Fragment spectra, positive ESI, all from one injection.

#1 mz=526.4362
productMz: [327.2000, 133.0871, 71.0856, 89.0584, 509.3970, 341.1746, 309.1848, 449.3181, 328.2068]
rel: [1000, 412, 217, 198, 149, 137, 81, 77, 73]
assignment: ["C14H31O8+ (C13H29N lost)", null, "C5H11+", null, null, null, null, null, null]
Interpretation: Ion formula probably C27H60NO8+. This scan alone may not settle the call. Confidence 0.87. It comes off at 12.3 min.
Possible structures for C27H56O8 [M+NH4]+ (probability): CCCCCCCCCCCCCOCCOCCOCCOCCOCCOCCOCCO (11%) | CCCCCCCCCCCC(C)OCCOCCOCCOCCOCCOCCOCCO (in silico) (3%) | CC(C)CCCCCCCCCCOCCOCCOCCOCCOCCOCCOCCO (3%) | none of these (83%)

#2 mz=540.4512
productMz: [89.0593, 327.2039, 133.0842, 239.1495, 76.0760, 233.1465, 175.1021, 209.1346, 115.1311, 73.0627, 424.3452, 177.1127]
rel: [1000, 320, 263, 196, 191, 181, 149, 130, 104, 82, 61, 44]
assignment: [null, null, null, "C10H23O6+", null, null, null, null, null, null, null, null]
Interpretation: Ion C28H62NO8+, likely [M+NH4]+ of C28H58O8; structure open. Likely class: Organooxygen compounds. This scan alone may not settle the call. Confidence 0.74. It comes off at 12.4 min.
Possible structures for C28H58O8 [M+NH4]+ (probability): CCCCCCCCCCCCCCOCCOCCOCCOCCOCCOCCOCCO (33%) | none of these (67%)

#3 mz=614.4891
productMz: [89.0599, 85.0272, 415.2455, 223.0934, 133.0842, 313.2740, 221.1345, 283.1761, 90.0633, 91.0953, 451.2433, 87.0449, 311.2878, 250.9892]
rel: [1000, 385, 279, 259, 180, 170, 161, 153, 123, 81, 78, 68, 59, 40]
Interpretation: Ion C31H68NO10+, likely [M+NH4]+ of C31H64O10; structure open. It comes off at 12.5 min.

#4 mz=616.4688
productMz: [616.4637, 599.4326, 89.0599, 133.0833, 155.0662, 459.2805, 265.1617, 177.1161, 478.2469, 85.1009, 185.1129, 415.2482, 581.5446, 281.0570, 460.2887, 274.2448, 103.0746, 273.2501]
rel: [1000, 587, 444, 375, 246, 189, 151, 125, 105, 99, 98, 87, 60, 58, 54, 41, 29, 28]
assignment: ["C30H66NO11+ precursor", "C30H63O11+ (NH3 lost)", "C4H9O2+", null, null, "C20H43O11+ (C10H23N lost)", null, null, null, "C6H13+", null, null, null, null, null, null, "C5H11O2+", null]
Interpretation: [M+NH4]+ of C30H62O11; a weak lead is CCCCCCCCCCOCCOCCOCCOCCOCCOCCOCCOCCOCCOCCO or something close to it. This scan alone may not settle the call. Confidence 0.52. It comes off at 12.5 min.
Possible structures for C30H62O11 [M+NH4]+ (probability): CCCCCCCCCCOCCOCCOCCOCCOCCOCCOCCOCCOCCOCCO (52%) | CCCCCCCCCCCCOOCCOCCOCCOCCOCCOCCOCCOCCOCCO (8%) | CCCCCOCCOCCOCCOCCOCCOCCOCCOCCOCCOCCOCCCCC (3%) | none of these (37%)

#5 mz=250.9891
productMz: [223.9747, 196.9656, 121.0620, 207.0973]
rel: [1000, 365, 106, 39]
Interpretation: Likely inorganic or metal-containing ion. This scan alone may not settle the call. Confidence 0.74. It comes off at 12.6 min.

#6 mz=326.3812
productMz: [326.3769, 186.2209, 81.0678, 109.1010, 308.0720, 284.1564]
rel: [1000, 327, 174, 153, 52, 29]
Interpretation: [M]+ of C22H48N; a weak lead is Didecyl-dimethylammonium, CCCCCCCCCC[N+](C)(C)CCCCCCCCCC or something close to it. It comes off at 12.6 min.

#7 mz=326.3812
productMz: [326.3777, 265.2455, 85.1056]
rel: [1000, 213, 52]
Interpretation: Ion formula C22H48N+; adduct and structure open. This scan alone may not settle the call. It comes off at 12.6 min.

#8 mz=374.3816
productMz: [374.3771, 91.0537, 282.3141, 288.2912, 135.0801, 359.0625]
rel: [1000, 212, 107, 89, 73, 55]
assignment: ["C26H48N+ precursor", "C7H7+", "C19H40N+ (C7H8 lost)", null, null, null]
Interpretation: Ion C26H48N+, likely [M]+ of C26H48N; structure open. Likely class: Benzene and substituted derivatives. Confidence 0.72. It comes off at 12.7 min.
Possible structures (probability): benzyl-heptadecyl-dimethylazanium, CCCCCCCCCCCCCCCCC[N+](C)(C)Cc1ccccc1 as [M]+ (34%) | N-benzylnonadecan-2-amine, CCCCCCCCCCCCCCCCCC(C)NCc1ccccc1 as [M+H]+ (5%) | N-benzylnonadecan-1-amine, CCCCCCCCCCCCCCCCCCCNCc1ccccc1 as [M+H]+ (in silico) (4%) | benzyl-dimethyl-(2-methylhexadecyl)azanium, CCCCCCCCCCCCCCC(C)C[N+](C)(C)Cc1ccccc1 as [M]+ (3%) | none of these (54%)

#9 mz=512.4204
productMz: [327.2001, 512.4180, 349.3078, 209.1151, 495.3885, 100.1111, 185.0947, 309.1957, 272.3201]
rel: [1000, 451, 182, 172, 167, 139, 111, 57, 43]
assignment: ["C14H31O8+ (C12H27N lost)", "C26H58NO8+ precursor", "C23H41O2+ (C3H17NO6 lost)", null, "C26H55O8+ (NH3 lost)", null, "C13H13O+", null, null]
Interpretation: Ion formula probably C26H58NO8+. Confidence 0.54. It comes off at 12.8 min.
Possible structures for C26H54O8 [M+NH4]+ (probability): Dodecylheptaglycol, CCCCCCCCCCCCOCCOCCOCCOCCOCCOCCOCCO (39%) | none of these (61%)

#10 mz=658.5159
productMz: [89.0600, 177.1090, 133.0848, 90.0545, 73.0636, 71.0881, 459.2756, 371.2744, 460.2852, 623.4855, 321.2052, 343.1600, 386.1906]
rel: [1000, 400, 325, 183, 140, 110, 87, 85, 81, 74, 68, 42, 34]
assignment: ["C4H9O2+", null, "C6H13O3+", null, "C4H9O+", null, null, null, null, null, "C19H29O4+", "C13H27O10+", null]
Interpretation: Ion C33H72NO11+, likely [M+NH4]+ of C33H68O11; structure open. Likely class: Organooxygen compounds. Confidence 0.75. It comes off at 12.8 min.
Possible structures for C33H68O11 [M+NH4]+ (probability): C13-Alcohol-10-ethoxylate, CCCCCCCCCCCCCOCCOCCOCCOCCOCCOCCOCCOCCOCCOCCO (11%) | CCCCCCCCCCCC(C)OCCOCCOCCOCCOCCOCCOCCOCCOCCOCCO (11%) | CC(C)CCCCCCCCCCOCCOCCOCCOCCOCCOCCOCCOCCOCCOCCO (5%) | none of these (73%)

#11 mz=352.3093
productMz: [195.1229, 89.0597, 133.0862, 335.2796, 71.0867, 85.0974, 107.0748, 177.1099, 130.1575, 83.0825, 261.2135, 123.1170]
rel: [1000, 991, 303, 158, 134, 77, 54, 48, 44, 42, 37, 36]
assignment: ["C8H19O5+ (C10H23N lost)", null, null, "C18H39O5+ (NH3 lost)", null, null, null, null, null, null, null, null]
Interpretation: [M+NH4]+ of C18H38O5; a weak lead is 2-[2-[2-(2-decoxyethoxy)ethoxy]ethoxy]ethanol, CCCCCCCCCCOCCOCCOCCOCCO or something close to it. Likely class: Organooxygen compounds. This scan alone may not settle the call. Confidence 0.53. It comes off at 12.8 min.
Possible structures for C18H38O5 [M+NH4]+ (probability): 2-[2-[2-(2-decoxyethoxy)ethoxy]ethoxy]ethanol, CCCCCCCCCCOCCOCCOCCOCCO (53%) | 2-[2-[2-[2-(8-methylnonoxy)ethoxy]ethoxy]ethoxy]ethanol, CC(C)CCCCCCCOCCOCCOCCOCCO (8%) | none of these (39%)

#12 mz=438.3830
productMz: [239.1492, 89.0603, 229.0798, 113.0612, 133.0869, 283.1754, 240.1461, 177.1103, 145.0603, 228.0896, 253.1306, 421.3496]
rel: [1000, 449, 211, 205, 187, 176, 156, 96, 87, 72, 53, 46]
assignment: ["C10H23O6+ (C13H29N lost)", null, null, null, null, null, null, null, null, null, null, "C23H49O6+ (NH3 lost)"]
Interpretation: Ion formula probably C23H52NO6+. This scan alone may not settle the call. Confidence 0.73. It comes off at 12.9 min.
Possible structures for C23H48O6 [M+NH4]+ (probability): 2-[2-[2-[2-(2-tridecoxyethoxy)ethoxy]ethoxy]ethoxy]ethanol, CCCCCCCCCCCCCOCCOCCOCCOCCOCCO (10%) | CCCCCCCCCCCC(C)OCCOCCOCCOCCOCCO (in silico) (7%) | none of these (83%)

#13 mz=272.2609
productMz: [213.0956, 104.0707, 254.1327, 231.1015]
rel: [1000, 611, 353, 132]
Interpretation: Ion C16H34NO2+, likely [M+H]+ of C16H33NO2; structure open. It comes off at 12.9 min.

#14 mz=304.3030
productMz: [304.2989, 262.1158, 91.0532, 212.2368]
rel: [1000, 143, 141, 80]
assignment: ["C21H38N+ precursor", null, "C7H7+", "C14H30N+ (C7H8 lost)"]
Interpretation: Ion formula probably C21H38N+. Likely class: Benzene and substituted derivatives. Confidence 0.90. It comes off at 13.0 min.

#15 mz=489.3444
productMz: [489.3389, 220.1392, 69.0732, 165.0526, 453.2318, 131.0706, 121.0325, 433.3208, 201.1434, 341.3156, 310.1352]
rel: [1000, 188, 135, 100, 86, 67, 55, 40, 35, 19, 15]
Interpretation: Ion formula probably C24H50NaO8+. Another ion of the same compound would help confirm this. It comes off at 13.0 min.

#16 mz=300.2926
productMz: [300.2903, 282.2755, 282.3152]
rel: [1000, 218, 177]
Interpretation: Ion formula probably C18H38NO2+. This scan alone may not settle the call. It comes off at 13.0 min.

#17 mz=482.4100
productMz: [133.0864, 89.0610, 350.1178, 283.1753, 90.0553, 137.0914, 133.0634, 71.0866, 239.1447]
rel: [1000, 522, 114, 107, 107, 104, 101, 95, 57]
assignment: [null, null, null, "C12H27O7+ (C13H29N lost)", null, null, null, null, null]
Interpretation: Ion C25H56NO7+, likely [M+NH4]+ of C25H52O7; structure open. Likely class: Organooxygen compounds. This scan alone may not settle the call. Confidence 0.92. It comes off at 13.2 min.
Possible structures for C25H52O7 [M+NH4]+ (probability): CCCCCCCCCCCCCOCCOCCOCCOCCOCCOCCO (30%) | CCCCCCCCCCCC(C)OCCOCCOCCOCCOCCOCCO (in silico) (4%) | CC(C)CCCCCCCCCCOCCOCCOCCOCCOCCOCCO (3%) | none of these (63%)

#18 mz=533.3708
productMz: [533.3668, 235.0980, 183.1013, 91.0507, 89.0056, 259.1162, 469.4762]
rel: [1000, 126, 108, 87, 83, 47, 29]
assignment: ["C26H54NaO9+ precursor", null, "C10H15O3+", null, null, null, null]
Interpretation: Ion formula probably C26H54NaO9+. Another ion of the same compound would help confirm this. Confidence 0.70. It comes off at 13.3 min.

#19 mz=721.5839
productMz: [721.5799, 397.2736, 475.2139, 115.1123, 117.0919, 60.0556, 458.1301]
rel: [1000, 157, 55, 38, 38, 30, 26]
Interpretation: Fragments with one fitting formula: 117.0919 C6H13O2+, 115.1123 C7H15O+. It comes off at 13.4 min.

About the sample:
Instrument: 6560 Q-TOF LC/MS
Study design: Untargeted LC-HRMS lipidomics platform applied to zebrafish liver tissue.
Run type: pooled QC
Dataset: Lipidomics of zebrafish liver tissues
Accession: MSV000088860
